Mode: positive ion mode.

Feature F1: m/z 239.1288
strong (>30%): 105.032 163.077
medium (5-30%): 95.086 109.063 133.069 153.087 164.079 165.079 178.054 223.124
Composition C13H19O4+; not identified further. A better scan would help confirm this. Some main peaks are unassigned, so the spectrum may be mixed. It comes off at 306 s.

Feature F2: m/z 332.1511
strong (>30%): 149.061 [C9H9O2+]
medium (5-30%): 123.087 129.077 149.989 150.064 207.184 230.151 247.079 277.214 295.221
Composition C18H22NO5+; not identified further. A better scan would help confirm this. Estimated probability 0.95. It comes off at 314 s.
Structure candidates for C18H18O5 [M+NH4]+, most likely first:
  Diethylene glycol dibenzoate, O=C(OCCOCCOC(=O)c1ccccc1)c1ccccc1, p=30%
  other, p=70%

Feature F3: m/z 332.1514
strong (>30%): 149.059 [C9H9O2+]
medium (5-30%): 95.089 139.113 [C9H15O+] 150.063 161.127 277.214 279.228 295.208 297.245 315.118
Tentative composition C18H22NO5+. A better scan would help confirm this. Estimated probability 0.84. It comes off at 316 s.
Structure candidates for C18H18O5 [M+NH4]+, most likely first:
  Diethylene glycol dibenzoate, O=C(OCCOCCOC(=O)c1ccccc1)c1ccccc1, p=29%
  other, p=71%

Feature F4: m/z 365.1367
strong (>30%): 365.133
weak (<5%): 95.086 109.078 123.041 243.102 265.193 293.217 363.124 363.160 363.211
Composition C20H22NaO5+; not identified further. This ion alone may not settle the call. It comes off at 317 s.

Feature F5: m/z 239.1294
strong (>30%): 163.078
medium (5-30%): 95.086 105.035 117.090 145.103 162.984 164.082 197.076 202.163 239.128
Composition C13H19O4+; not identified further. A better scan would help confirm this. Some main peaks are unassigned, so the spectrum may be mixed. It comes off at 317 s.

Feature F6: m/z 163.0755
strong (>30%): 163.077 [C10H11O2+ (precursor)]
medium (5-30%): 105.032 [C7H5O+ loss of C3H6O] 106.034 108.068
Tentative composition C10H11O2+. Estimated probability 0.64. It comes off at 321 s.
Structure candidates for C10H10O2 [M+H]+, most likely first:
  Benzoylacetone, CC(=O)CC(=O)c1ccccc1, p=30%
  Allyl benzoate, C=CCOC(=O)c1ccccc1, p=6%
  [6-(2-methoxyethenyl)cyclohexa-2,4-dien-1-ylidene]methanone, COC=CC1C=CC=CC1=C=O, p=3%
  other, p=61%

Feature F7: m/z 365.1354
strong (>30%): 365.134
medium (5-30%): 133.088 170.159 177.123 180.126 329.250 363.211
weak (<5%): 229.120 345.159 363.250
Composition C20H22NaO5+; not identified further. This ion alone may not settle the call. It comes off at 322 s.

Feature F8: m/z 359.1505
strong (>30%): 149.060 [C9H9O2+]
medium (5-30%): 105.033 [C7H5O+] 106.042 150.063 163.067
weak (<5%): 121.099 177.096 283.151 323.258 339.173
Tentatively Triethylene glycol dibenzoate, O=C(OCCOCCOCCOC(=O)c1ccccc1)c1ccccc1 (C20H22O6, [M+H]+). Class: Benzene and substituted derivatives. A better scan would help confirm this. Estimated probability 0.52. It comes off at 328 s.
Structure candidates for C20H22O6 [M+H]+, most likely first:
  Triethylene glycol dibenzoate, O=C(OCCOCCOCCOC(=O)c1ccccc1)c1ccccc1, p=52%
  other, p=48%

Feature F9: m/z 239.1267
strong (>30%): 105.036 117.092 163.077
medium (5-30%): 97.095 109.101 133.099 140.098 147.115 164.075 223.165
Ion C13H19O4+, likely [M+H]+ of C13H18O4; structure open. Some main peaks are unassigned, so the spectrum may be mixed. It comes off at 331 s.

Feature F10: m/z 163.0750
strong (>30%): 105.033 [C7H5O+ loss of C3H6O] 163.073 [C10H11O2+ (precursor)]
medium (5-30%): 104.987
Composition C10H11O2+; not identified further. A better scan would help confirm this. Estimated probability 0.98. It comes off at 334 s.
Structure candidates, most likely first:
  Allyl benzoate, C=CCOC(=O)c1ccccc1 as [M+H]+, p=34%
  Benzoylacetone, CC(=O)CC(=O)c1ccccc1 as [M+H]+, p=10%
  3-hydroxypropyl benzoate, O=C(OCCCO)c1ccccc1 as [M+H-H2O]+, p=5%
  other, p=51%

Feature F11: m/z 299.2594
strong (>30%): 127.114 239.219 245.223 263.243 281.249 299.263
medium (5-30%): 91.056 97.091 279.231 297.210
Losses from the precursor: H2O to 281.249. It comes off at 335 s.

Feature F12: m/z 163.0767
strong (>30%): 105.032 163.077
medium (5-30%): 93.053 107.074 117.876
Composition C10H11O2+; not identified further. A better scan would help confirm this. It comes off at 335 s.

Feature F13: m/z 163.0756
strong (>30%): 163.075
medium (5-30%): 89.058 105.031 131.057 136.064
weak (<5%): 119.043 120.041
Tentative composition C10H11O2+. A better scan would help confirm this. It comes off at 344 s.

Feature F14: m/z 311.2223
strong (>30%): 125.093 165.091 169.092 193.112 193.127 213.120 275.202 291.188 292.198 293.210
Tentative composition C18H31O4+. A better scan would help confirm this. Some main peaks are unassigned, so the spectrum may be mixed. It comes off at 346 s.

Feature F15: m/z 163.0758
strong (>30%): 105.035 [C7H5O+ loss of C3H6O] 163.074 [C10H11O2+ (precursor)]
medium (5-30%): 96.943 107.075
weak (<5%): 149.859
Tentative composition C10H11O2+. Estimated probability 0.64. It comes off at 347 s.
Structure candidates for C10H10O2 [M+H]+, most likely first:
  Allyl benzoate, C=CCOC(=O)c1ccccc1, p=35%
  1-(7-methoxycyclohepta-1,3,4,6-tetraen-1-yl)ethanone, COC1=CC=C=CC=C1C(C)=O, p=5%
  Benzoylacetone, CC(=O)CC(=O)c1ccccc1, p=4%
  other, p=56%

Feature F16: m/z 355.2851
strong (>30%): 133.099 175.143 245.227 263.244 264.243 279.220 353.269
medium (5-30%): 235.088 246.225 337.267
Composition C21H39O4+; not identified further. A better scan would help confirm this. Some main peaks are unassigned, so the spectrum may be mixed. It comes off at 350 s.

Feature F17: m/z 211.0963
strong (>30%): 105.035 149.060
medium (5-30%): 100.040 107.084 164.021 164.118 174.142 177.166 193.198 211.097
Likely 2-(2-Hydroxyethoxy)ethyl benzoate, O=C(OCCOCCO)c1ccccc1 (C11H14O4, [M+H]+). It comes off at 351 s.

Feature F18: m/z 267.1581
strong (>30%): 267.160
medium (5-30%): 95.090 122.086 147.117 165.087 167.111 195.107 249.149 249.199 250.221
Tentative composition C15H23O4+. It comes off at 352 s.

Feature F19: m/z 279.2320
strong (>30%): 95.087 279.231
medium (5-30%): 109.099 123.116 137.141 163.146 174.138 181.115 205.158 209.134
Tentative composition C18H31O2+. It comes off at 355 s.

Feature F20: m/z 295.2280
strong (>30%): 277.218 [C18H29O2+ loss of H2O] 295.230 [C18H31O3+ (precursor)]
medium (5-30%): 94.076 95.085 [C7H11+] 125.096 [C8H13O+] 165.127 [C11H17O+] 180.145 189.111 278.229 293.214
Tentative composition C18H31O3+. Estimated probability 0.87. It comes off at 360 s.

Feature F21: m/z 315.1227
strong (>30%): 149.061 [C9H9O2+]
medium (5-30%): 105.034 [C7H5O+ benzoyl] 149.024 [C8H5O3+] 150.067
weak (<5%): 105.012 273.188
Likely Diethylene glycol dibenzoate, O=C(OCCOCCOC(=O)c1ccccc1)c1ccccc1 (C18H18O5, [M+H]+). Estimated probability 0.73. It comes off at 361 s.
Structure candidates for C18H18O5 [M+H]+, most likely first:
  Diethylene glycol dibenzoate, O=C(OCCOCCOC(=O)c1ccccc1)c1ccccc1, p=73%
  other, p=27%

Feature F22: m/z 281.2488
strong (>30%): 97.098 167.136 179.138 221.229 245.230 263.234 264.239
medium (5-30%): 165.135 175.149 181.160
Tentative composition C18H33O2+. Some main peaks are unassigned, so the spectrum may be mixed. It comes off at 367 s.

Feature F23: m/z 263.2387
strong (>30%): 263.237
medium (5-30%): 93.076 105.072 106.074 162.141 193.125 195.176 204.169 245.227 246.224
Tentative composition C18H31O+. A better scan would help confirm this. It comes off at 371 s.

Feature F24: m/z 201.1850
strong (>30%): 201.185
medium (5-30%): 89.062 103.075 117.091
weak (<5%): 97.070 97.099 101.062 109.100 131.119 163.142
Composition C12H25O2+; not identified further. A better scan would help confirm this. It comes off at 375 s.

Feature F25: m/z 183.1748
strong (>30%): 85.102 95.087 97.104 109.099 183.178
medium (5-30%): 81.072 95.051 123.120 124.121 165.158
Formula candidates: C12H23O+ (41% of fragment height). Small ions: 95.087 C7H11+, 85.102 C6H13+. It comes off at 375 s.

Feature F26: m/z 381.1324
strong (>30%): 261.107 [C13H18NaO4+] 381.134 [C20H22NaO6+ (precursor)]
medium (5-30%): 98.985 160.117 261.037 263.251 301.145 [C18H21O4+ loss of C2HNaO2] 320.316 341.210 379.150
Tentative composition C20H22NaO6+. A better scan would help confirm this. Estimated probability 0.83. It comes off at 375 s.

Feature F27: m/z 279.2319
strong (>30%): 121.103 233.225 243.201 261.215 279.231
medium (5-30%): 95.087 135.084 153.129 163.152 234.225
Tentative composition C18H31O2+. Some main peaks are unassigned, so the spectrum may be mixed. It comes off at 387 s.

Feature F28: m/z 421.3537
strong (>30%): 133.087 239.151 [C10H23O6+] 421.357
medium (5-30%): 89.061 127.150 [C9H19+] 151.097 [C6H15O4+] 177.107 183.217 239.107 240.162
Ion C23H49O6+, likely [M+H]+ of C23H48O6; structure open. Class: Organooxygen compounds. Estimated probability 0.70. It comes off at 401 s.
Structure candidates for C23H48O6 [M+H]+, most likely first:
  2-[2-[2-[2-(2-tridecoxyethoxy)ethoxy]ethoxy]ethoxy]ethanol, CCCCCCCCCCCCCOCCOCCOCCOCCOCCO, p=38%
  CCCCCCCCC(CCCC)OCCOCCOCCOCCOCCO, p=4%
  other, p=58%

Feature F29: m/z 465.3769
strong (>30%): 133.088 177.114 283.172 [C12H27O7+] 465.376 [C25H53O7+ (precursor)]
medium (5-30%): 89.061 183.215 221.134 271.266 [C17H35O2+] 283.120 284.174
Ion C25H53O7+, likely [M+H]+ of C25H52O7; structure open. A better scan would help confirm this. Estimated probability 0.76. It comes off at 406 s.
Structure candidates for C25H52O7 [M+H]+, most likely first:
  CCCCCCCCCCCCCOCCOCCOCCOCCOCCOCCO, p=27%
  CC(C)CCCCCCCCCCOCCOCCOCCOCCOCCOCCO, p=6%
  CCCCCCC(CCCCC)COCCOCCOCCOCCOCCOCCO, p=4%
  CCCCCCCCC(CCCC)OCCOCCOCCOCCOCCOCCO, p=4%
  CCCCCCCC(CCCCC)OCCOCCOCCOCCOCCOCCO, p=3%
  other, p=56%

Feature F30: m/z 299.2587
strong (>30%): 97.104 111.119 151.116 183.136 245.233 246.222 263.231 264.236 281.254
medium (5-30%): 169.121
Tentative composition C18H35O3+. Some main peaks are unassigned, so the spectrum may be mixed. It comes off at 406 s.

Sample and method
Source given for the study: environmental samples
Acquired on: maXis
Treatment: cadaver decomposition
Material: soil swab near human cadaver
Setting: temperate forest facility
Method: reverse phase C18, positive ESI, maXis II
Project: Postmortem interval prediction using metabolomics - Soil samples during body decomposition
